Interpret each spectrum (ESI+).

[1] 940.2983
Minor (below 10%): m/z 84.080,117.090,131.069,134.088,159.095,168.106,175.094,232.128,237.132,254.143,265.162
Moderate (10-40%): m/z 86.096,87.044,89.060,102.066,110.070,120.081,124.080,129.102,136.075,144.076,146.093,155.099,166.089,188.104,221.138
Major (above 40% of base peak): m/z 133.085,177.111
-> Low-mass fragments fit 144.076 C5H10N3O2+, 136.075 C8H10NO+, 133.085 C6H13O3+, 102.066 C3H8N3O+, 89.060 C4H9O2+, 87.044 C4H7O2+, 86.096 C5H12N+, 84.080 C5H10N+. Commonly read as 133.085 (polyethylene glycol unit), 89.060 (polyethylene glycol unit), 86.096 (leucine or isoleucine immonium), though other structures fit. Elutes at 4.9 min.

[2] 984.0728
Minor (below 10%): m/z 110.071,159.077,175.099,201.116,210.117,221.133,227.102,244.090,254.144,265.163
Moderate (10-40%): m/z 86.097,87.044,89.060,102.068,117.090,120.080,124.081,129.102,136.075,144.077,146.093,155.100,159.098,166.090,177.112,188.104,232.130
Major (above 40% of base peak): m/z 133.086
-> Low-mass fragments fit 136.075 C8H10NO+, 133.086 C6H13O3+, 110.071 C5H8N3+, 89.060 C4H9O2+, 87.044 C4H7O2+. Commonly read as 136.075 (tyrosine immonium), 133.086 (polyethylene glycol unit), 89.060 (polyethylene glycol unit), though other structures fit. Elutes at 4.9 min.

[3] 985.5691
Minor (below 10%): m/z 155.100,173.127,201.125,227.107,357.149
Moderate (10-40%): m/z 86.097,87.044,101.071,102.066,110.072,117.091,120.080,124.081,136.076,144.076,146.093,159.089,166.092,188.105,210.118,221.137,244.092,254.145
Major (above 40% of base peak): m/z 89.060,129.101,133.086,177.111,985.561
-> Low-mass fragments fit 136.076 C8H10NO+, 133.086 C6H13O3+, 117.091 C6H13O2+, 102.066 C3H8N3O+, 101.071 C4H9N2O+, 89.060 C4H9O2+, 87.044 C4H7O2+, 86.097 C5H12N+. Commonly read as 136.076 (tyrosine immonium), 133.086 (polyethylene glycol unit), 89.060 (polyethylene glycol unit), though other structures fit. Elutes at 4.9 min.

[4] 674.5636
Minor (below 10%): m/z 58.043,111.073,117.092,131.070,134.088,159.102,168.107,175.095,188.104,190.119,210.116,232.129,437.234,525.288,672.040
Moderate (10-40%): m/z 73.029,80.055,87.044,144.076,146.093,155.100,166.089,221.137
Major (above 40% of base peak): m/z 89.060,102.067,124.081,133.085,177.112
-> Low-mass fragments fit 144.076 C5H10N3O2+, 131.070 C6H11O3+, 89.060 C4H9O2+, 87.044 C4H7O2+. Commonly read as 89.060 (polyethylene glycol unit), though other structures fit. Elutes at 4.9 min.

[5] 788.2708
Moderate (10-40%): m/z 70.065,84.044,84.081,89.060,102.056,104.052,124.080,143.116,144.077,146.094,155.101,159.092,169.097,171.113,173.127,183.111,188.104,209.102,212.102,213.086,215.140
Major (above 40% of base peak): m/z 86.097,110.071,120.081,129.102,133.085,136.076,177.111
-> Low-mass fragments fit 169.097 C8H13N2O2+, 136.076 C8H10NO+, 110.071 C5H8N3+, 86.097 C5H12N+, 84.044 C4H6NO+, 70.065 C4H8N+. Commonly read as 136.076 (tyrosine immonium), 110.071 (histidine immonium), 86.097 (leucine or isoleucine immonium), though other structures fit. Elutes at 4.9 min.

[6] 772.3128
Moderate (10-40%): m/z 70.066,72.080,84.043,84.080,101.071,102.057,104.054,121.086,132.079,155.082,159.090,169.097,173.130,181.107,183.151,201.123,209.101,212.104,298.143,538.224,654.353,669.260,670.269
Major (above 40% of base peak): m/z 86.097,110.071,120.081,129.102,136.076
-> Low-mass fragments fit 169.097 C8H13N2O2+, 136.076 C8H10NO+, 110.071 C5H8N3+, 101.071 C4H9N2O+, 86.097 C5H12N+, 84.080 C5H10N+. Commonly read as 136.076 (tyrosine immonium), 110.071 (histidine immonium), 86.097 (leucine or isoleucine immonium), though other structures fit. Elutes at 4.9 min.

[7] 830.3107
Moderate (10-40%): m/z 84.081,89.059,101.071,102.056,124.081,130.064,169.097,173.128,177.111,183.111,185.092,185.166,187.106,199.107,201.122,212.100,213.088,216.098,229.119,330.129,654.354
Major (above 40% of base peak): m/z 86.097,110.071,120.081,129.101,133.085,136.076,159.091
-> Low-mass fragments fit 173.128 C8H17N2O2+, 169.097 C8H13N2O2+, 136.076 C8H10NO+, 110.071 C5H8N3+, 101.071 C4H9N2O+, 89.059 C4H9O2+, 84.081 C5H10N+. Commonly read as 136.076 (tyrosine immonium), 110.071 (histidine immonium), 89.059 (polyethylene glycol unit), though other structures fit. Elutes at 4.9 min.

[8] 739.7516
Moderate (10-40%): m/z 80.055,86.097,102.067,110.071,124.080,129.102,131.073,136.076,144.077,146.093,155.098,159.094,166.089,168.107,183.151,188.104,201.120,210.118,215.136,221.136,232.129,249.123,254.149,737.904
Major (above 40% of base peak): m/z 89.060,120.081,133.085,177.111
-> Low-mass fragments fit 144.077 C5H10N3O2+, 136.076 C8H10NO+, 110.071 C5H8N3+, 89.060 C4H9O2+, 86.097 C5H12N+. Commonly read as 136.076 (tyrosine immonium), 110.071 (histidine immonium), 89.060 (polyethylene glycol unit), though other structures fit. Elutes at 4.9 min.

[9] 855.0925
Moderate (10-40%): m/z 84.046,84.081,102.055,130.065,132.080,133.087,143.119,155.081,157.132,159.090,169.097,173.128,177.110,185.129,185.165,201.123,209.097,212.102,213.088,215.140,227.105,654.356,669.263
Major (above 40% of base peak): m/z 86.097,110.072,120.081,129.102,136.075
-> Low-mass fragments fit 173.128 C8H17N2O2+, 169.097 C8H13N2O2+, 130.065 C9H8N+, 102.055 C4H8NO2+, 86.097 C5H12N+, 84.081 C5H10N+. Commonly read as 130.065 (indole methylene), 86.097 (leucine or isoleucine immonium), 84.081 (lysine or pipecolate immonium), though other structures fit. Elutes at 5.0 min.

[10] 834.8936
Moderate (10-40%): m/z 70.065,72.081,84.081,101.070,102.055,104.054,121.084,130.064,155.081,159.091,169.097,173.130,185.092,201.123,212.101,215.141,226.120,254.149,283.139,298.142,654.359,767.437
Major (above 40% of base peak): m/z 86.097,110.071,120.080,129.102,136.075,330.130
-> Low-mass fragments fit 169.097 C8H13N2O2+, 159.091 C10H11N2+, 136.075 C8H10NO+, 130.064 C9H8N+, 110.071 C5H8N3+, 102.055 C4H8NO2+, 101.070 C4H9N2O+, 86.097 C5H12N+, 84.081 C5H10N+, 72.081 C4H10N+, 70.065 C4H8N+. Commonly read as 159.091 (tryptophan immonium), 136.075 (tyrosine immonium), 110.071 (histidine immonium), though other structures fit. Elutes at 5.0 min.

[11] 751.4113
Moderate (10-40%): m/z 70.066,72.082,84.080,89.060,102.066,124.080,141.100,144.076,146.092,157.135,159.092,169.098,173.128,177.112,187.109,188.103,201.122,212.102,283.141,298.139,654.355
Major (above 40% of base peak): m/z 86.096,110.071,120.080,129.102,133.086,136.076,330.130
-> Low-mass fragments fit 173.128 C8H17N2O2+, 159.092 C10H11N2+, 146.092 C5H12N3O2+, 144.076 C5H10N3O2+, 136.076 C8H10NO+, 133.086 C6H13O3+, 110.071 C5H8N3+, 102.066 C3H8N3O+, 86.096 C5H12N+, 84.080 C5H10N+, 70.066 C4H8N+. Commonly read as 159.092 (tryptophan immonium), 136.076 (tyrosine immonium), 133.086 (polyethylene glycol unit), though other structures fit. Elutes at 5.0 min.

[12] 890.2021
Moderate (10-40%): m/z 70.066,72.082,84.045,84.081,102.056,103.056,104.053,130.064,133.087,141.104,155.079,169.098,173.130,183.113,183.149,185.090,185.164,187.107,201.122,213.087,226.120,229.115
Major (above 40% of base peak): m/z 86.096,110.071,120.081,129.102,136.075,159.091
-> Low-mass fragments fit 159.091 C10H11N2+, 136.075 C8H10NO+, 110.071 C5H8N3+, 86.096 C5H12N+, 84.081 C5H10N+. Commonly read as 159.091 (tryptophan immonium), 136.075 (tyrosine immonium), 110.071 (histidine immonium), though other structures fit. Elutes at 5.0 min.

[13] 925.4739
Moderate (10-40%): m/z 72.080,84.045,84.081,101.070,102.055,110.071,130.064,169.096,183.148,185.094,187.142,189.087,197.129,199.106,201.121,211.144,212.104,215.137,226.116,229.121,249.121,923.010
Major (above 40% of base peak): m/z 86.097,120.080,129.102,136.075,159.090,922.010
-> Low-mass fragments fit 136.075 C8H10NO+, 110.071 C5H8N3+, 102.055 C4H8NO2+, 101.070 C4H9N2O+, 84.081 C5H10N+, 72.080 C4H10N+. Commonly read as 136.075 (tyrosine immonium), 110.071 (histidine immonium), 84.081 (lysine or pipecolate immonium), though other structures fit. Elutes at 5.0 min.

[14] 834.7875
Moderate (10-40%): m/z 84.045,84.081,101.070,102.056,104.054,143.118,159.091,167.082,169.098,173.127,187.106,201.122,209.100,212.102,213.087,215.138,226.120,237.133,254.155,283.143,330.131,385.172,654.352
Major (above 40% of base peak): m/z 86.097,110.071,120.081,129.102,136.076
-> Low-mass fragments fit 159.091 C10H11N2+, 143.118 C7H15N2O+, 136.076 C8H10NO+, 110.071 C5H8N3+, 101.070 C4H9N2O+, 86.097 C5H12N+, 84.081 C5H10N+. Commonly read as 159.091 (tryptophan immonium), 136.076 (tyrosine immonium), 110.071 (histidine immonium), though other structures fit. Elutes at 5.0 min.

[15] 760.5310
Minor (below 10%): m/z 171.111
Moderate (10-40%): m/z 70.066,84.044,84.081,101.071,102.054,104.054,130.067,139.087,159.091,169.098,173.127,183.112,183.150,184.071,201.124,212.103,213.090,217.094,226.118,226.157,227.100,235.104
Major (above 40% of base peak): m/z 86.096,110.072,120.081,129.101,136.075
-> Low-mass fragments fit 159.091 C10H11N2+, 101.071 C4H9N2O+, 86.096 C5H12N+, 84.081 C5H10N+, 84.044 C4H6NO+, 70.066 C4H8N+. Commonly read as 159.091 (tryptophan immonium), 84.081 (lysine or pipecolate immonium), 84.044 (glutamate or glutamine fragment), though other structures fit. Elutes at 5.0 min.

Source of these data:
Species: Homo sapiens
Instrument: impact
Run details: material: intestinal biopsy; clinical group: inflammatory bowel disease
